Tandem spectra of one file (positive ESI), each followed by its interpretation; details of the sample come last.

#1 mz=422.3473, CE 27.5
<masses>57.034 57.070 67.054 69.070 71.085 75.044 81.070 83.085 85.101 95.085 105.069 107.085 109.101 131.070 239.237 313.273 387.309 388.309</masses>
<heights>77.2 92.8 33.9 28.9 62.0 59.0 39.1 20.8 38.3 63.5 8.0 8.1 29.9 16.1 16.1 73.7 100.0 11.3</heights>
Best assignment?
Precursor loses H2O + NH3 to 387.309. [M+NH4]+ of C22H44O6; a weak lead is [3-(2,3-dihydroxypropoxy)-2-hydroxypropyl] hexadecanoate, CCCCCCCCCCCCCCCC(=O)OCC(O)COCC(O)CO or something close to it. Class: Glycerolipids. (p = 0.52).
Possible structures for C22H44O6 [M+NH4]+ (probability): [3-(2,3-dihydroxypropoxy)-2-hydroxypropyl] hexadecanoate, CCCCCCCCCCCCCCCC(=O)OCC(O)COCC(O)CO 0.42; CC(C)CCCCCCCCCCCCC(=O)OCC(O)COCC(O)CO 0.05; CCCCCCCCCCCCCCCC(=O)OC(CO)COCC(O)CO (in silico) 0.05; [2-(2,3-dihydroxypropoxy)-3-hydroxypropyl] hexadecanoate, CCCCCCCCCCCCCCCC(=O)OCC(CO)OCC(O)CO 0.04; other 0.44

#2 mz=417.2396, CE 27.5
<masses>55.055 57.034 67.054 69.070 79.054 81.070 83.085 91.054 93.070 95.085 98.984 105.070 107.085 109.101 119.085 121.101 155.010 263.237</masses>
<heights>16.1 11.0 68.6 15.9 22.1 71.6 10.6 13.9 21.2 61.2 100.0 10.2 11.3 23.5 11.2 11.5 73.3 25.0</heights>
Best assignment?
Tentative composition C21H38O6P+. (p = 0.64).
Possible structures for C21H37O6P [M+H]+ (probability): CPA(18:2(9Z,12Z)/0:0), CCCCCC=CCC=CCCCCCCCC(=O)OCC1COP(=O)(O)O1 0.43; other 0.57

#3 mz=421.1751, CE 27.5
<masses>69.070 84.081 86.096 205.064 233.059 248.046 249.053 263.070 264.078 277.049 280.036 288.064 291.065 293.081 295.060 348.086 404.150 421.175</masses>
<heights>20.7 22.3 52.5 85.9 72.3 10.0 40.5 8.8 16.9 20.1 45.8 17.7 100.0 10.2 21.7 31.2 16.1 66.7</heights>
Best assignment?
Tentative composition C24H25N2O5+. (p = 0.57).
Possible structures (probability): O=c1cc(-c2cc3ccccc3oc2=O)c2ccc(O)c(CN3CCCCC3)c2o1 as [M+NH4]+ 0.13; CN(C)CCCNC(=O)c1cc(-c2ccc3c(c2)OCO3)c2c3c(ccc2c1)OCO3 as [M+H]+ 0.07; O=C1C(=Cc2cc3ccccc3o2)Oc2c1ccc(O)c2CN1CCN(CCO)CC1 as [M+H]+ 0.05; other 0.75

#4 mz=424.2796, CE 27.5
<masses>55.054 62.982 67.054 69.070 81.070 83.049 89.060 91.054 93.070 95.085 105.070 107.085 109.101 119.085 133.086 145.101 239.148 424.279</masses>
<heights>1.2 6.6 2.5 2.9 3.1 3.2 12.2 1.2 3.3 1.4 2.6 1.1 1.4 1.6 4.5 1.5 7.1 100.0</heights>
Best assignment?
By mass alone: 133.086 C6H13O3+, 93.070 C7H9+, 89.060 C4H9O2+, 83.049 C5H7O+, 81.070 C6H9+. Often a marker: 133.086 (polyethylene glycol unit), 89.060 (polyethylene glycol unit); isomers are possible.

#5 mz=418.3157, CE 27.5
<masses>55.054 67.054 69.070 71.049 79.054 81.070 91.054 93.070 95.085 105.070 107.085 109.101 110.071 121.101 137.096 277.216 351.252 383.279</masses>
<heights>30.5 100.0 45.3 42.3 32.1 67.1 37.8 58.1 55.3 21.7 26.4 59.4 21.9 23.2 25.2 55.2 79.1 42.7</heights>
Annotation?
Precursor loses H2O + NH3 to 383.279. Ion C22H44NO6+, likely [M+NH4]+ of C22H40O6; structure open. (p = 0.74).

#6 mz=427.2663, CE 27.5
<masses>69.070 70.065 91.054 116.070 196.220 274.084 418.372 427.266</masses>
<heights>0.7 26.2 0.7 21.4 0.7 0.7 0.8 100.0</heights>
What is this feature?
By mass alone: 116.070 C5H10NO2+, 70.065 C4H8N+. Often a marker: 70.065 (proline immonium); isomers are possible.

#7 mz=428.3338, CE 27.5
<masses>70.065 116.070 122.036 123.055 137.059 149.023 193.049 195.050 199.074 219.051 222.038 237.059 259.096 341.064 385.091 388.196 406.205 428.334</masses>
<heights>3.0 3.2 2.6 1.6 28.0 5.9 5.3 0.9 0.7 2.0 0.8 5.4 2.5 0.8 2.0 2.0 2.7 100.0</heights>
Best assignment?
By mass alone: 123.055 C6H7N2O+, 116.070 C5H10NO2+, 70.065 C4H8N+.

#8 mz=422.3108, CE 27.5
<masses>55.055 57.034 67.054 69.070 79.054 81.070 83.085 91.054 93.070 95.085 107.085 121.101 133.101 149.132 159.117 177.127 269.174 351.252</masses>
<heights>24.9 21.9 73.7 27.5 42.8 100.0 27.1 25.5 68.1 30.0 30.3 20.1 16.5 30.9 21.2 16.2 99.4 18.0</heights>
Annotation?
Tentatively the lipid MG 18:1;O3 (C21H40O7, [M+NH4]+). (p = 0.67).

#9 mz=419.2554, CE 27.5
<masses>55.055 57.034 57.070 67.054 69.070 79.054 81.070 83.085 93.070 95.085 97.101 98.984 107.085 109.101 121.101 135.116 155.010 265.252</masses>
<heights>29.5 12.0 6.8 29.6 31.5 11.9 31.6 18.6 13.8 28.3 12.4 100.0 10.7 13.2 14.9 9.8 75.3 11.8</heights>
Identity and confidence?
[M+H]+ of C21H39O6P; a weak lead is CPA(18:1(9Z)/0:0), CCCCCCCCC=CCCCCCCCC(=O)OCC1COP(=O)(O)O1 or something close to it. Class: Glycerophospholipids. (p = 0.50).

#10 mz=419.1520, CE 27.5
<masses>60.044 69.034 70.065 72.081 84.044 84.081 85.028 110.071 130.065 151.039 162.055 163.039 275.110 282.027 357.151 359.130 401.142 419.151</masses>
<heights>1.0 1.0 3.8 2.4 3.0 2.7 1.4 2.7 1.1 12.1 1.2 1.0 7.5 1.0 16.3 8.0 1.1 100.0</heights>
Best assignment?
Precursor loses C2H4O2 to 359.130. By mass alone: 110.071 C5H8N3+, 84.081 C5H10N+, 84.044 C4H6NO+, 72.081 C4H10N+, 70.065 C4H8N+. Often a marker: 110.071 (histidine immonium), 84.081 (lysine or pipecolate immonium), 84.044 (glutamate or glutamine fragment); isomers are possible. Formula candidates: C14H23N6O9+, score 0.74. Top candidate: [M+H]+ of C14H22N6O9.

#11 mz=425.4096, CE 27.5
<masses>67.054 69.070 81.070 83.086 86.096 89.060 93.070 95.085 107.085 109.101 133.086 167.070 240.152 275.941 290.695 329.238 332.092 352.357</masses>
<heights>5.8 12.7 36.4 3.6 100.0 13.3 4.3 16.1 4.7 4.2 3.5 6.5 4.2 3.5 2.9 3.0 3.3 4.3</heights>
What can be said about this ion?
By mass alone: 95.085 C7H11+, 89.060 C4H9O2+, 86.096 C5H12N+, 81.070 C6H9+, 69.070 C5H9+. Often a marker: 86.096 (leucine or isoleucine immonium); isomers are possible. Formula candidates: C26H53N2O2+, score 0.56. Top candidate: [M+H]+ of C26H52N2O2.

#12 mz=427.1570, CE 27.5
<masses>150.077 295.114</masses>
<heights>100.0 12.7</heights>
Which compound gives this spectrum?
Precursor loses C5H8O4 to 295.114. Tentatively CC(O)C(NC(=O)N(C)c1ncnc2c1ncn2C1OC(CO)C(O)C1O)C(=O)O (C16H22N6O8, [M+H]+). Class: Purine nucleosides. (p = 0.51).
Possible structures for C16H22N6O8 [M+H]+ (probability): CC(O)C(NC(=O)N(C)c1ncnc2c1ncn2C1OC(CO)C(O)C1O)C(=O)O 0.51; other 0.49

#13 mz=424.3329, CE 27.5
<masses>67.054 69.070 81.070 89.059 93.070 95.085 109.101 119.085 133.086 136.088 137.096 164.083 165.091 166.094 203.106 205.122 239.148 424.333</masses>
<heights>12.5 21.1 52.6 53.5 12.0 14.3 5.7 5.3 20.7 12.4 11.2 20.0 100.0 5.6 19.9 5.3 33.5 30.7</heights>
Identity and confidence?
By mass alone: 133.086 C6H13O3+, 95.085 C7H11+, 89.059 C4H9O2+, 81.070 C6H9+, 69.070 C5H9+. Often a marker: 133.086 (polyethylene glycol unit), 89.059 (polyethylene glycol unit); isomers are possible. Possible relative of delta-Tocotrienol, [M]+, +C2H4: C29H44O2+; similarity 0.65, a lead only.

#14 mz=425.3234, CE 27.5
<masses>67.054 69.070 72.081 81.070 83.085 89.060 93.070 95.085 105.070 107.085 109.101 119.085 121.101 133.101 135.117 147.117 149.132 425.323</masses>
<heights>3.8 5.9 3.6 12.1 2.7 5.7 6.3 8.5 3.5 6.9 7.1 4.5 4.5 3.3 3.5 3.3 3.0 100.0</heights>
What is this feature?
By mass alone: 109.101 C8H13+, 107.085 C8H11+, 95.085 C7H11+, 93.070 C7H9+, 81.070 C6H9+.

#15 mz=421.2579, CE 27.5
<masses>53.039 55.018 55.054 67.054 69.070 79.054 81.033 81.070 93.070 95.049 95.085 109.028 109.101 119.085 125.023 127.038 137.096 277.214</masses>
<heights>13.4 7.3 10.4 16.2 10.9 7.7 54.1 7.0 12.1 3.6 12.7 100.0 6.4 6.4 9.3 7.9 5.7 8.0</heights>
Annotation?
Tentative composition C24H37O6+. (p = 0.80).

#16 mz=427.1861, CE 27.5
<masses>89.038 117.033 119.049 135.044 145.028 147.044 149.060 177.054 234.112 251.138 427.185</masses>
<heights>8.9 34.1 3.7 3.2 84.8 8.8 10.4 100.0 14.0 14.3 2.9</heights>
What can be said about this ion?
Tentatively COc1cc(C=CC(=O)NCCCNC(=O)C=Cc2ccc(O)c(OC)c2)ccc1O (C23H26N2O6, [M+H]+). Class: Cinnamic acids and derivatives. (p = 0.54).
Possible structures for C23H26N2O6 [M+H]+ (probability): COc1cc(C=CC(=O)NCCCNC(=O)C=Cc2ccc(O)c(OC)c2)ccc1O 0.54; other 0.46

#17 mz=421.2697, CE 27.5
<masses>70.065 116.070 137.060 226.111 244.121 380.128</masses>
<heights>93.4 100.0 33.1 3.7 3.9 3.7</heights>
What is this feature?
By mass alone: 116.070 C5H10NO2+, 70.065 C4H8N+. Often a marker: 70.065 (proline immonium); isomers are possible. Formula candidates: C23H37N2O5+, score 0.61. Top candidate: [M+H]+ of C23H36N2O5.

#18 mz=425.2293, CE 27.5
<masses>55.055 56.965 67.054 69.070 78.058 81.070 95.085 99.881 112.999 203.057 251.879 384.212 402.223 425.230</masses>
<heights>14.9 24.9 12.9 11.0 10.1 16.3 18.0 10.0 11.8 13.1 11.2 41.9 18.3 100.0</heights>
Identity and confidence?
By mass alone: 95.085 C7H11+, 81.070 C6H9+, 69.070 C5H9+, 67.054 C5H7+, 55.055 C4H7+.

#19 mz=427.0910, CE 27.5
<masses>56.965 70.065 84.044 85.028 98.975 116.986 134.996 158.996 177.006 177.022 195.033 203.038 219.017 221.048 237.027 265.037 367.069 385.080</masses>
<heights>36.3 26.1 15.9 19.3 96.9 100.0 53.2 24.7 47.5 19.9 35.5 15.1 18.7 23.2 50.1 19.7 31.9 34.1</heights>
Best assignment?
Precursor loses C2H2O to 385.080, C2H4O2 to 367.069, C6H10O5 to 265.037. By mass alone: 85.028 C4H5O2+, 84.044 C4H6NO+, 70.065 C4H8N+. Often a marker: 84.044 (glutamate or glutamine fragment), 70.065 (proline immonium); isomers are possible.

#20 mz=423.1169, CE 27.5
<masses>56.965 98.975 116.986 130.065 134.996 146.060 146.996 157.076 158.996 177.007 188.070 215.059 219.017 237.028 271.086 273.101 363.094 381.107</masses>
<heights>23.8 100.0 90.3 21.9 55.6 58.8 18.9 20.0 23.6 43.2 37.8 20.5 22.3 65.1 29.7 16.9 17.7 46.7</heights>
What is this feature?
Precursor loses C2H2O to 381.107, C2H4O2 to 363.094. By mass alone: 157.076 C10H9N2+, 130.065 C9H8N+. Often a marker: 130.065 (indole methylene); isomers are possible.

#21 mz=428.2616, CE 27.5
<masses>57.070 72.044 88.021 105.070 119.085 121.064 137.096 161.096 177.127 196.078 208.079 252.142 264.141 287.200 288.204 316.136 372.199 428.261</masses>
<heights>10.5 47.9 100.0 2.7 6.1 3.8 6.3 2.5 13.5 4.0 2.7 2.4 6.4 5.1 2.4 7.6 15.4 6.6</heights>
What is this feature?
Precursor loses C4H8 to 372.199. Ion C26H38NO2S+, likely [M+H]+ of C26H37NO2S; structure open. (p = 0.75).
Possible structures for C26H37NO2S [M+H]+ (probability): Cc1cc(Cc2cc(C)cc(C(C)(C)C)c2OC(=S)N(C)C)c(O)c(C(C)(C)C)c1 (in silico) 0.19; other 0.81

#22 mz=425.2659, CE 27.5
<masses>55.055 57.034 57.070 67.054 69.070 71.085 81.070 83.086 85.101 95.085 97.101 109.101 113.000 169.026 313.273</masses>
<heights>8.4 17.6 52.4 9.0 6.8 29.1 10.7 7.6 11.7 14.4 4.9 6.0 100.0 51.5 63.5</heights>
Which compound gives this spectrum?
[M+H]+ of C20H41O7P; a weak lead is CCCCCCCCCCCCCCCC(=O)OCC(O)COP(=O)(O)OC or something close to it. Class: Glycerophospholipids. (p = 0.68).
Possible structures for C20H41O7P [M+H]+ (probability): CCCCCCCCCCCCCCCC(=O)OCC(O)COP(=O)(O)OC 0.68; CCCCCCCCCCCCCCCC(=O)OC(CO)COP(=O)(O)OC (in silico) 0.03; other 0.29

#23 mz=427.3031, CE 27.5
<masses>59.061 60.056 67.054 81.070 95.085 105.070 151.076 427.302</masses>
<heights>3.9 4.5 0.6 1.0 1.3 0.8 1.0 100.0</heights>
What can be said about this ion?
By mass alone: 151.076 C9H11O2+, 105.070 C8H9+, 95.085 C7H11+, 81.070 C6H9+, 59.061 C2H7N2+. Formula candidates: C20H39N6O4+, score 0.17.

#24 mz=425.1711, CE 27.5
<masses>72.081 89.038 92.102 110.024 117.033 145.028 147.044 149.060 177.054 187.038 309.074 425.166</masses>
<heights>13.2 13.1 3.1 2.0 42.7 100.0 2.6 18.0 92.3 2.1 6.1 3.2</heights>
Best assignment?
Ion C23H25N2O6+, likely [M+H]+ of C23H24N2O6; structure open. (p = 0.77).

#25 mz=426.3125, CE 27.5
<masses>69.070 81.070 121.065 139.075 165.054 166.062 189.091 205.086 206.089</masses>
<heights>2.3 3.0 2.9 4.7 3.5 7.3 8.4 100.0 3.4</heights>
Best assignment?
Formula candidates: C24H45NO3P+, score 0.16.

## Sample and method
Species named by the depositors: Zea mays
MS platform: Q Exactive
Dataset: Reference metabolome of Zea mays, several tissues, redundant spectra removed
